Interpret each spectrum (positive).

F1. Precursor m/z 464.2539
strong (>30%): 464.2541 [C27H34N3O4+ precursor]
medium (5-30%): 419.2321 [C26H31N2O3+ (loss of CH3NO)] 436.2600 [C26H34N3O3+ (loss of CO)]
weak (<5%): 244.0966 [C14H14NO3+] 293.9878 301.0238 331.1080 332.1844 [C19H26NO4+] 355.2141 405.2244 420.2478 437.2525 438.2348 462.2453
ID: C27H34N3O4+; most likely C27H33N3O4 as [M+H]+. No structure assigned. Retention time: 242 s.
Candidates for C27H33N3O4 [M+H]+, with the chance of each: 0.29 Paraherquamide b, CN1C(=O)C23CCCN2CC12CC1(C(=O)Nc4c1ccc1c4OC=CC(C)(C)O1)C(C)(C)C2C3 | 0.16 Marcfortine B, CC1(C)C=COc2c(ccc3c2NC(=O)C32CC34CN5CCCCC5(CC3C2(C)C)C(=O)N4)O1 | 0.06 C=C1COc2ccc3c(c2OC1)NC(=O)C31CC23CN4CCCCC4(CC2C1(C)C)C(=O)N3C | 0.49 none of these

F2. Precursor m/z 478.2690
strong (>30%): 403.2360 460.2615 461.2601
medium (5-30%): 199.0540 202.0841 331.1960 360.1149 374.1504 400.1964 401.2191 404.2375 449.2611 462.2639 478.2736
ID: C28H36N3O4+; most likely C28H35N3O4 as [M+H]+. No structure assigned. Retention time: 243 s.

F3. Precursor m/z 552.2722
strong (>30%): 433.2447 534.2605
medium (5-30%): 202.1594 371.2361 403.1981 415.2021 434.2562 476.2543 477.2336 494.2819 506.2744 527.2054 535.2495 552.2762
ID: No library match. Formula candidates: C28H43NO8P+ (74% of fragment height); C23H48NNaO8PS+ (77% of fragment height); C27H42N3O7S+ (73% of fragment height). Losses from the precursor: H2O to 534.2605. Retention time: 245 s.

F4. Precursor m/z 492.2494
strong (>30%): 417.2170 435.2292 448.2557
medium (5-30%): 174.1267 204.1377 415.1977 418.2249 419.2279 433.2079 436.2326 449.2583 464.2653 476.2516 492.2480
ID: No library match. No formula scored well. Losses from the precursor: C2H5NO2 to 417.2170. Retention time: 257 s.

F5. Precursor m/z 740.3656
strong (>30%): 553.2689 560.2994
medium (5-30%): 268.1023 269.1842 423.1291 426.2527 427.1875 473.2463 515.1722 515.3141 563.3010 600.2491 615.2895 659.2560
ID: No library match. No formula scored well. Retention time: 262 s.

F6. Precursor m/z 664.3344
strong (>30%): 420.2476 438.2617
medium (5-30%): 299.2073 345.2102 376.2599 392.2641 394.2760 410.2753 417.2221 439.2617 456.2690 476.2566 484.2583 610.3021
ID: Tentative composition C34H50NO12+. A better scan would help confirm this. Retention time: 262 s.

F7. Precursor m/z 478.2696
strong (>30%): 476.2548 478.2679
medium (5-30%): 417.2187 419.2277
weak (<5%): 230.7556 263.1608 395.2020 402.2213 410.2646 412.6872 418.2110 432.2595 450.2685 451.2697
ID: Tentative composition C28H36N3O4+. Retention time: 262 s.

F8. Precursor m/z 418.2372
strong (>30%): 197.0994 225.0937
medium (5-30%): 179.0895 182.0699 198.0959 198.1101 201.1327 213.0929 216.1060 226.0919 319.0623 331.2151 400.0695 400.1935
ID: Ion formula C27H32NO3+; adduct and structure open. A better scan would help confirm this. Much of the strong signal is not assigned to this ion. Retention time: 263 s.

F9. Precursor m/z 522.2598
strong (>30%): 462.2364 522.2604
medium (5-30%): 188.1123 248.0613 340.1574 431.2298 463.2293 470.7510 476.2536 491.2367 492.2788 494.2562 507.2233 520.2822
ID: Tentative composition C29H36N3O6+. Retention time: 264 s.

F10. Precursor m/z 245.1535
strong (>30%): 185.1325 [C14H17+ (loss of C2H4O2)] 199.1472 [C15H19+ (loss of CH2O2)] 245.1534 [C16H21O2+ precursor]
medium (5-30%): 171.0828 171.1182 183.1167 [C14H15+ (loss of C2H6O2)] 184.1264 185.1000 195.1103 199.1117 [C14H15O+ (loss of C2H6O)] 200.1509 217.1588 [C15H21O+ (loss of CO)] 227.1425 [C16H19O+ (loss of H2O)] 231.1024
ID: C16H21O2+; most likely C16H20O2 as [M+H]+. No structure assigned. Retention time: 265 s.

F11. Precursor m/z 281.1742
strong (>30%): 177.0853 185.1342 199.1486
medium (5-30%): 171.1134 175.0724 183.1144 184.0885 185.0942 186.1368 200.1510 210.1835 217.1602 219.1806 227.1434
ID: Ion formula C16H25O4+; adduct and structure open. Retention time: 267 s.

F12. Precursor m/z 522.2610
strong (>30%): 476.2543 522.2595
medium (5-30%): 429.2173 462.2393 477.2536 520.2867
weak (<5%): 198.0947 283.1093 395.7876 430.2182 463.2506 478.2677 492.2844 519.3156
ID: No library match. No formula scored well. Losses from the precursor: CH2O2 to 476.2543, C2H4O2 to 462.2393. Retention time: 269 s.

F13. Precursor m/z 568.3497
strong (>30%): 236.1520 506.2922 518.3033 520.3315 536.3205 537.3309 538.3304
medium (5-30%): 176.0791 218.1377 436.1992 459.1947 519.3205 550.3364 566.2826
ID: Tentative composition C30H50NO9+. A better scan would help confirm this. Much of the strong signal is not assigned to this ion. Retention time: 270 s.

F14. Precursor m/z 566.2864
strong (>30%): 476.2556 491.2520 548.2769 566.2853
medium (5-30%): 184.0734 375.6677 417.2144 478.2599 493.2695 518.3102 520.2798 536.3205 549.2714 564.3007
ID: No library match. Formula candidates: C31H40N3O7+ (64% of fragment height). Losses from the precursor: H2O to 548.2769, CH2O2 to 520.2798. Retention time: 273 s.

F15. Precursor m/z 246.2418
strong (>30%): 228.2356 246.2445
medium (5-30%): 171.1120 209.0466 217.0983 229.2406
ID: Ion formula C14H32NO2+; adduct and structure open. A better scan would help confirm this. Retention time: 275 s.

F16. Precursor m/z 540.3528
strong (>30%): 236.1498 [C10H22NO5+] 331.1982 504.3325 [C29H46NO6+ (loss of 2 H2O)]
medium (5-30%): 218.1399 237.1565 332.2110 433.2147 486.3220 [C29H44NO5+ (loss of 3 H2O)] 487.3228 505.3363 506.3373 522.3373
weak (<5%): 220.1239 523.3337
ID: Tentative composition C29H50NO8+. Retention time: 278 s.

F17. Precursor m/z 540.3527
strong (>30%): 236.1483 [C10H22NO5+] 504.3308 [C29H46NO6+ (loss of 2 H2O)]
medium (5-30%): 236.2293 237.1513 331.1987 360.8377 433.2051 486.3183 [C26H46O8+•] 488.3206 [C25H46NO8+ (loss of C4H4)] 505.3355 522.3340 523.3516 [C29H49NO7+•] 524.3417 537.2996
ID: Tentative composition C29H50NO8+. Retention time: 279 s.

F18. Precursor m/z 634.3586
strong (>30%): 390.2784 [C27H36NO+] 408.2895 [C27H38NO2+] 409.2916 426.2993 [C27H40NO3+] 427.3025
medium (5-30%): 273.2257 291.2299 315.2356 333.2407 [C21H33O3+] 450.2894 [C33H38O+•] 468.3115 [C29H42NO4+] 516.3204 534.3278 [C26H48NO10+] 543.2419
ID: Tentative composition C34H52NO10+. Retention time: 288 s.

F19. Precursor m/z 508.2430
strong (>30%): 431.1963 [C26H27N2O4+ (loss of C2H7NO2)]
medium (5-30%): 244.0972 [C14H14NO3+] 429.1776 430.1897 [C26H26N2O4+•] 432.1950 433.2216 462.2391 [C27H32N3O4+ (loss of CH2O2)] 508.2423 [C28H34N3O6+ precursor]
weak (<5%): 190.1243 345.0233 348.1120 358.1740 464.2329 489.2305
ID: Tentative composition C28H34N3O6+. Retention time: 288 s.

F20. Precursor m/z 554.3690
strong (>30%): 236.1485 [C10H22NO5+] 504.3333 [C29H46NO6+ (loss of CH6O2)] 522.3438 [C29H48NO7+ (loss of CH4O)]
medium (5-30%): 237.1523 331.1981 495.2538 498.2776 505.3304 523.3356 534.2757 554.3665 [C30H52NO8+ precursor]
weak (<5%): 333.1646 536.3680 545.3127
ID: Tentative composition C30H52NO8+. Retention time: 290 s.

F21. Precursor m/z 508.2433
strong (>30%): 219.1447 353.1853 [C21H25N2O3+] 391.2007 [C24H27N2O3+] 419.1941 [C25H27N2O4+ (loss of C3H7NO2)] 433.2081 445.2147 462.2396 [C27H32N3O4+ (loss of CH2O2)] 506.2202
medium (5-30%): 188.1055 201.1186 393.1928 [C24H27NO4+•] 449.2067 [C26H29N2O5+ (loss of C2H5NO)] 463.2289 490.2417
ID: Tentative composition C28H34N3O6+. Retention time: 294 s.

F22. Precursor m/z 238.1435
strong (>30%): 178.1228 [C11H16NO+ (loss of C2H4O2)]
medium (5-30%): 179.1243 238.1411 [C13H20NO3+ precursor]
weak (<5%): 181.1267 197.1388
ID: C13H20NO3+; most likely C13H19NO3 as [M+H]+. No structure assigned. A better scan would help confirm this. Retention time: 294 s.

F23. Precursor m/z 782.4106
strong (>30%): 270.1497 [C17H20NO2+] 602.3480 [C37H48NO6+]
medium (5-30%): 184.0704 244.1757 271.1528 312.1578 [C19H22NO3+] 325.1799 [C21H25O3+] 422.1901 [C32H24N+] 472.0091 486.3073 [C25H44NO8+] 584.3286 [C41H44O3+•] 598.3524 [C38H48NO5+] 603.3478 [C41H47O4+] 620.3574 [C37H50NO7+]
ID: Tentative composition C43H60NO12+. Retention time: 296 s.

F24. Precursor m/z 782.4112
strong (>30%): 270.1479 [C17H20NO2+]
medium (5-30%): 244.1696 [C16H22NO+] 269.1915 271.1508 312.1612 486.3022 514.2933 [C33H40NO4+] 556.3419 [C36H46NO4+] 557.3411 [C40H45O2+] 584.3316 [C34H48O8+•] 602.3466 [C37H48NO6+] 603.3566 620.3536 682.3740 [C42H52NO7+]
ID: Tentative composition C43H60NO12+. Retention time: 299 s.

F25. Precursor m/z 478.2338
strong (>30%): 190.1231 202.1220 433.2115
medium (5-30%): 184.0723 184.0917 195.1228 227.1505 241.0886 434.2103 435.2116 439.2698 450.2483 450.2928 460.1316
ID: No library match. Formula candidates: C27H32N3O5+ (62% of fragment height). Losses from the precursor: CH3NO to 433.2115. Retention time: 307 s.

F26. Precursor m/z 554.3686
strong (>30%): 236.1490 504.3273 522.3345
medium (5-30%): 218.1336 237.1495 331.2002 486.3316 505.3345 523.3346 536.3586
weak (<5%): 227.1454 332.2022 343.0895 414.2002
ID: Tentative composition C30H52NO8+. This ion alone may not settle the call. Retention time: 309 s.

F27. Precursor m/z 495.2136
strong (>30%): 340.1534 [C20H22NO4+] 421.2071 449.2082 [C26H29N2O5+ (loss of CH2O2)] 467.2176 [C26H31N2O6+ (loss of CO)]
medium (5-30%): 184.0767 270.0812 271.0786 378.1683 [C23H24NO4+] 403.2008 [C25H27N2O3+ (loss of C2H4O4)] 405.2047 [C26H29O4+ (loss of CH2N2O3)] 422.2135 450.2110 468.2212 469.2154
ID: Ion formula C27H31N2O7+; adduct and structure open. Likely class: Carboxylic acids and derivatives. A better scan would help confirm this. Retention time: 309 s.

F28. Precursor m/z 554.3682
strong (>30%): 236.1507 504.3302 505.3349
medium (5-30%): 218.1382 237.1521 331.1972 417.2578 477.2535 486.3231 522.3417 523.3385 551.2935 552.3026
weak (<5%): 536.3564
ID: Tentative composition C30H52NO8+. This ion alone may not settle the call. Retention time: 310 s.

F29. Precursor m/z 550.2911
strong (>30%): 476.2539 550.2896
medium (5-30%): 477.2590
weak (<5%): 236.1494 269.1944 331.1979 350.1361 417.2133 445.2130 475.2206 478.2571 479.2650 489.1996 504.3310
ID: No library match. Formula candidates: C27H46NNaO7P+ (76% of fragment height). Retention time: 311 s.

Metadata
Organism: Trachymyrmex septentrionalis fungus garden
Mass spectrometer: maXis
Study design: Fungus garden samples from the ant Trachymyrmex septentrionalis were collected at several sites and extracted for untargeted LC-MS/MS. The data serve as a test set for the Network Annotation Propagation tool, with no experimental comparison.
Method: C18 reversed phase, ESI, maXis Q-TOF
Extract: dichloromethane/methanol
Material: fungus garden
Title: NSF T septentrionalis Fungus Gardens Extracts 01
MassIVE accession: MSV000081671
